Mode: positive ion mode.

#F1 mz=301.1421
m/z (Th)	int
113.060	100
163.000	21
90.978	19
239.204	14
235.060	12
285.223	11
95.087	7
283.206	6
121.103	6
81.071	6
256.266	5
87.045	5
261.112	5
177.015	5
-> Best ion formula, uncertain: C16H22NaO4+. Another ion of the same compound would help confirm this. Confidence 0.65. RT 5.3 min.
Peak formulas, by exact mass: m/z 113.060 C6H9O2+; m/z 163.000 C6H4NaO4+; m/z 177.015 C7H6NaO4+

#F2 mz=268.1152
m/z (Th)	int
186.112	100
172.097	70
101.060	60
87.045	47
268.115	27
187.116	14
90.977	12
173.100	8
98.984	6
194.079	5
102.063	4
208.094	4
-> Likely formula C11H19NO5 ([M+Na]+, ion C11H19NNaO5+). Likely class: Carboxylic acids and derivatives. Another ion of the same compound would help confirm this. Confidence 0.85. RT 5.5 min.
Peak formulas, by exact mass: m/z 87.045 C4H7O2+; m/z 101.060 C5H9O2+; m/z 172.097 C8H14NO3+ (loss of C3H5NaO2); m/z 186.112 C9H16NO3+ (loss of C2H3NaO2); m/z 194.079 C8H13NNaO3+ (loss of C3H6O2); m/z 208.094 C9H15NNaO3+ (loss of C2H4O2); m/z 268.115 precursor

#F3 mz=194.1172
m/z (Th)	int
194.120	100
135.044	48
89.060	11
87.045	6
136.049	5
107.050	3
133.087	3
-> Mass differences fit C3H9N to 135.044. Ranked ion formulas (unconfirmed): C11H16NO2+, score 0.56. If right, neutral C11H15NO2, [M+H]+. Under C11H16NO2+: assigned ions: 135.044 C8H7O2+, 107.050 C7H7O+. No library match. RT 5.4 min.

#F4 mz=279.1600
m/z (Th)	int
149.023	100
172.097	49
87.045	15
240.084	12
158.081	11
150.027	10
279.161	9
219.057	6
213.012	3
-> Likely formula C16H22O4 ([M+H]+, ion C16H23O4+). Likely class: Benzene and substituted derivatives. Confidence 0.76. RT 5.5 min.
Possible structures for C16H22O4 [M+H]+ (probability): Dibutyl phthalate, CCCCOC(=O)c1ccccc1C(=O)OCCCC 0.26; Diisobutyl phthalate, CC(C)COC(=O)c1ccccc1C(=O)OCC(C)C 0.03; something else 0.71
Peak formulas, by exact mass: m/z 87.045 C4H7O2+; m/z 149.023 C8H5O3+; m/z 279.161 precursor

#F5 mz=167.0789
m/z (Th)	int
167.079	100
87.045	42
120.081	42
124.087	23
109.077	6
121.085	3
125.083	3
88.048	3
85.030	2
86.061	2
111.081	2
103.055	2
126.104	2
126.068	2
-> Small ions: 87.045 C4H7O2+. No confident formula. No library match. RT 5.5 min.

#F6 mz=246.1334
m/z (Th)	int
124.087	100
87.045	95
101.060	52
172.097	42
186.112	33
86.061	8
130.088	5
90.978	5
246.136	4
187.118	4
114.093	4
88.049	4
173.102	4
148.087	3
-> Mass differences fit C2H4O2 to 186.112. Small ions: 172.097 C8H14NO3+, 124.087 C6H10N3+, 101.060 C5H9O2+, 87.045 C4H7O2+. No confident formula. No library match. RT 5.3 min.

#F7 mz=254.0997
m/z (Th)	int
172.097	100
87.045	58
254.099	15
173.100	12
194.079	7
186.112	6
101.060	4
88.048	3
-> Tentatively 2-[acetyl(2-acetyloxyethyl)amino]ethyl acetate, CC(=O)OCCN(CCOC(C)=O)C(C)=O (C10H17NO5, [M+Na]+). Likely class: Carboxylic acids and derivatives. Confidence 0.65. RT 5.4 min.
Possible structures for C10H17NO5 [M+Na]+ (probability): 2-[acetyl(2-acetyloxyethyl)amino]ethyl acetate, CC(=O)OCCN(CCOC(C)=O)C(C)=O 0.65; something else 0.35
Peak formulas, by exact mass: m/z 87.045 C4H7O2+; m/z 172.097 C8H14NO3+ (loss of C2H3NaO2); m/z 186.112 C9H16NO3+ (loss of CHNaO2); m/z 194.079 C8H13NNaO3+ (loss of C2H4O2); m/z 254.099 precursor

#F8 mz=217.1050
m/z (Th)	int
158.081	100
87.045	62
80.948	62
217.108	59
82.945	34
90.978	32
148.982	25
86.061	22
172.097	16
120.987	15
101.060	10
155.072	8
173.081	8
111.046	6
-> Small ions: 173.081 C8H13O4+, 172.097 C8H14NO3+, 158.081 C7H12NO3+, 86.061 C4H8NO+. No confident formula. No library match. RT 5.4 min.

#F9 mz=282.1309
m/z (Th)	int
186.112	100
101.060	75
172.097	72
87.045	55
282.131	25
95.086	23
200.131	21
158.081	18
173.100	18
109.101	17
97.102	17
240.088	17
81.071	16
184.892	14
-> Small ions: 172.097 C8H14NO3+, 158.081 C7H12NO3+, 109.101 C8H13+, 101.060 C5H9O2+, 97.102 C7H13+, 95.086 C7H11+, 87.045 C4H7O2+. No confident formula. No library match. RT 5.3 min.

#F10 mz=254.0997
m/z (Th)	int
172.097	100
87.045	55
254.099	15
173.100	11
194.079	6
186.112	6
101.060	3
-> Tentatively 2-[acetyl(2-acetyloxyethyl)amino]ethyl acetate, CC(=O)OCCN(CCOC(C)=O)C(C)=O (C10H17NO5, [M+Na]+). Likely class: Carboxylic acids and derivatives. Confidence 0.65. RT 5.5 min.
Possible structures for C10H17NO5 [M+Na]+ (probability): 2-[acetyl(2-acetyloxyethyl)amino]ethyl acetate, CC(=O)OCCN(CCOC(C)=O)C(C)=O 0.65; something else 0.35
Peak formulas, by exact mass: m/z 87.045 C4H7O2+; m/z 172.097 C8H14NO3+ (loss of C2H3NaO2); m/z 186.112 C9H16NO3+ (loss of CHNaO2); m/z 194.079 C8H13NNaO3+ (loss of C2H4O2); m/z 254.099 precursor

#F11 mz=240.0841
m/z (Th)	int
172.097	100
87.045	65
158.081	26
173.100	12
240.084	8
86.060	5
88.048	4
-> Small ions: 172.097 C8H14NO3+, 158.081 C7H12NO3+, 87.045 C4H7O2+. Ranked ion formulas (unconfirmed): C9H15NNaO5+, score 0.32. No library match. RT 5.3 min.

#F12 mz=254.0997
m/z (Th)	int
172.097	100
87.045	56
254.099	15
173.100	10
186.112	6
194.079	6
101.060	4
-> Tentatively 2-[acetyl(2-acetyloxyethyl)amino]ethyl acetate, CC(=O)OCCN(CCOC(C)=O)C(C)=O (C10H17NO5, [M+Na]+). Likely class: Carboxylic acids and derivatives. Confidence 0.65. RT 5.2 min.
Possible structures for C10H17NO5 [M+Na]+ (probability): 2-[acetyl(2-acetyloxyethyl)amino]ethyl acetate, CC(=O)OCCN(CCOC(C)=O)C(C)=O 0.65; something else 0.35
Peak formulas, by exact mass: m/z 87.045 C4H7O2+; m/z 172.097 C8H14NO3+ (loss of C2H3NaO2); m/z 186.112 C9H16NO3+ (loss of CHNaO2); m/z 194.079 C8H13NNaO3+ (loss of C2H4O2); m/z 254.099 precursor

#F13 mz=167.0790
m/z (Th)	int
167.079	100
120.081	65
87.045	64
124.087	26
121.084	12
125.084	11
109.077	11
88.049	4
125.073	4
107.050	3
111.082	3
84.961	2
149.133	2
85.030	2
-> Small ions: 87.045 C4H7O2+. No confident formula. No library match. RT 5.3 min.

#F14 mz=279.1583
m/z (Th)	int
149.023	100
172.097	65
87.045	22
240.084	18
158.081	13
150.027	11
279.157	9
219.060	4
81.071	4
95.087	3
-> Likely formula C16H22O4 ([M+H]+, ion C16H23O4+). Likely class: Benzene and substituted derivatives. Confidence 0.76. RT 5.4 min.
Possible structures for C16H22O4 [M+H]+ (probability): Dibutyl phthalate, CCCCOC(=O)c1ccccc1C(=O)OCCCC 0.26; Diisobutyl phthalate, CC(C)COC(=O)c1ccccc1C(=O)OCC(C)C 0.03; something else 0.71
Peak formulas, by exact mass: m/z 87.045 C4H7O2+; m/z 149.023 C8H5O3+; m/z 279.157 precursor

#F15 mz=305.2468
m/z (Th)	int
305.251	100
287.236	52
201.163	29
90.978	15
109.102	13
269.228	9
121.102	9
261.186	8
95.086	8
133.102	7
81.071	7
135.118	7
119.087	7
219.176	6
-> Mass differences fit H2O to 287.236. Ranked ion formulas (unconfirmed): C20H33O2+, score 0.74. If right, neutral C20H32O2, [M+H]+. Under C20H33O2+: fragments: 287.236 C20H31O+, 261.186 C17H25O2+, 201.163 C15H21+, 133.102 C10H13+, 109.102 C8H13+, 95.086 C7H11+. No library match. RT 5.5 min.

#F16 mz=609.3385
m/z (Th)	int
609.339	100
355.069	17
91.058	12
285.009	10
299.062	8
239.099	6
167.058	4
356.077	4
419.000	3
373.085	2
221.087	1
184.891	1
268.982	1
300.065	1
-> Reads as siloxane background ion. Confidence 0.95. RT 5.3 min.

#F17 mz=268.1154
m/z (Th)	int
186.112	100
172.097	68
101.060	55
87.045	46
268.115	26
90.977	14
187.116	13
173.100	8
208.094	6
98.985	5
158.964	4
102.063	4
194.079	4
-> Likely formula C11H19NO5 ([M+Na]+, ion C11H19NNaO5+). Likely class: Carboxylic acids and derivatives. Another ion of the same compound would help confirm this. Confidence 0.85. RT 5.3 min.
Peak formulas, by exact mass: m/z 87.045 C4H7O2+; m/z 101.060 C5H9O2+; m/z 172.097 C8H14NO3+ (loss of C3H5NaO2); m/z 186.112 C9H16NO3+ (loss of C2H3NaO2); m/z 208.094 C9H15NNaO3+ (loss of C2H4O2); m/z 268.115 precursor

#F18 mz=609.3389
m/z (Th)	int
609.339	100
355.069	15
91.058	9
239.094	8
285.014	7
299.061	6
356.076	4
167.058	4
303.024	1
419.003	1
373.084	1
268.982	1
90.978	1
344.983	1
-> Reads as siloxane background ion. Confidence 0.95. RT 5.5 min.

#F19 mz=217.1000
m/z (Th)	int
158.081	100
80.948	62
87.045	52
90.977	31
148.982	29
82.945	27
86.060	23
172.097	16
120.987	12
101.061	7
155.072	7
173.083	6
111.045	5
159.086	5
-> Small ions: 87.045 C4H7O2+, 86.060 C4H8NO+. No confident formula. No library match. RT 5.5 min.

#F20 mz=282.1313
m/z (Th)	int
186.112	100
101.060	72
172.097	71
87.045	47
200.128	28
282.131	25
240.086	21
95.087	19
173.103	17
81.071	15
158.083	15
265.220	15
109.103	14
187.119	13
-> Small ions: 172.097 C8H14NO3+, 101.060 C5H9O2+, 87.045 C4H7O2+. No confident formula. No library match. RT 5.5 min.

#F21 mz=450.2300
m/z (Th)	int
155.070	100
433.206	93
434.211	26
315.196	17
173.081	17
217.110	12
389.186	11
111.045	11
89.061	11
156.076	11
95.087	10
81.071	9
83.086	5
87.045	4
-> Small ions: 173.081 C8H13O4+, 155.070 C8H11O3+. No confident formula. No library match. RT 5.5 min.

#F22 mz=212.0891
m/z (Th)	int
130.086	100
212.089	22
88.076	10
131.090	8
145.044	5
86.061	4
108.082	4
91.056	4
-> Likely formula C8H15NO4 ([M+Na]+, ion C8H15NNaO4+). Likely class: Carboxylic acids and derivatives. Another ion of the same compound would help confirm this. Confidence 0.80. RT 5.3 min.
Peak formulas, by exact mass: m/z 88.076 C4H10NO+; m/z 130.086 C6H12NO2+ (loss of C2H3NaO2); m/z 212.089 precursor

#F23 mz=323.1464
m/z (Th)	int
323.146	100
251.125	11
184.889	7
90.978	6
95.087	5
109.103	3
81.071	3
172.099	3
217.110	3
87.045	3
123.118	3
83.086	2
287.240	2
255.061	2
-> Best ion formula, uncertain: C15H24NaO6+. This scan alone may not settle the call. RT 5.3 min.

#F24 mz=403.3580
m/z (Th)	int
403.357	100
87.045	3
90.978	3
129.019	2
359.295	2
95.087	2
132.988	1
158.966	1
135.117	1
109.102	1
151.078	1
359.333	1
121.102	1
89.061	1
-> Best ion formula, uncertain: C27H47O2+. This scan alone may not settle the call. RT 5.5 min.

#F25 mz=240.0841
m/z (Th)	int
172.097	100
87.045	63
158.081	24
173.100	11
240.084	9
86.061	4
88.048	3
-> Small ions: 172.097 C8H14NO3+, 158.081 C7H12NO3+, 87.045 C4H7O2+. Ranked ion formulas (unconfirmed): C9H15NNaO5+, score 0.31. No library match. RT 5.4 min.

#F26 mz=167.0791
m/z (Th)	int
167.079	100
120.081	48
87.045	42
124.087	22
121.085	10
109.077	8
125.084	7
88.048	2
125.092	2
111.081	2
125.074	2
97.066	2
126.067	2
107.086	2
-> Small ions: 87.045 C4H7O2+. No confident formula. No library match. RT 5.4 min.

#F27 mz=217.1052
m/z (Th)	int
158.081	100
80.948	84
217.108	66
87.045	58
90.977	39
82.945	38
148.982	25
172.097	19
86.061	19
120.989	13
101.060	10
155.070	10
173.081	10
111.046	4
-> Small ions: 172.097 C8H14NO3+, 158.081 C7H12NO3+, 86.061 C4H8NO+. No confident formula. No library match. RT 5.3 min.

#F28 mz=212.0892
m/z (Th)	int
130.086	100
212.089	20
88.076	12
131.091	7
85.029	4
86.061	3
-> Likely formula C8H15NO4 ([M+Na]+, ion C8H15NNaO4+). Likely class: Carboxylic acids and derivatives. Another ion of the same compound would help confirm this. Confidence 0.80. RT 5.4 min.
Peak formulas, by exact mass: m/z 85.029 C4H5O2+; m/z 88.076 C4H10NO+; m/z 130.086 C6H12NO2+ (loss of C2H3NaO2); m/z 212.089 precursor

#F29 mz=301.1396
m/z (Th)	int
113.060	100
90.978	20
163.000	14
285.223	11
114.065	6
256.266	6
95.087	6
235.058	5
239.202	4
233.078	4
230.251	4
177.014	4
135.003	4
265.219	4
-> Small ions: 113.060 C6H9O2+. Ranked ion formulas (unconfirmed): C13H21N2O6+, score 0.08. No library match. RT 5.4 min.

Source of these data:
Instrument: Q-Exactive
Preparation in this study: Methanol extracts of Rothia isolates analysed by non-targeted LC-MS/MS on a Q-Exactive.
Run type: medium control
Extract: methanol
Project: Rothia Isolates
MassIVE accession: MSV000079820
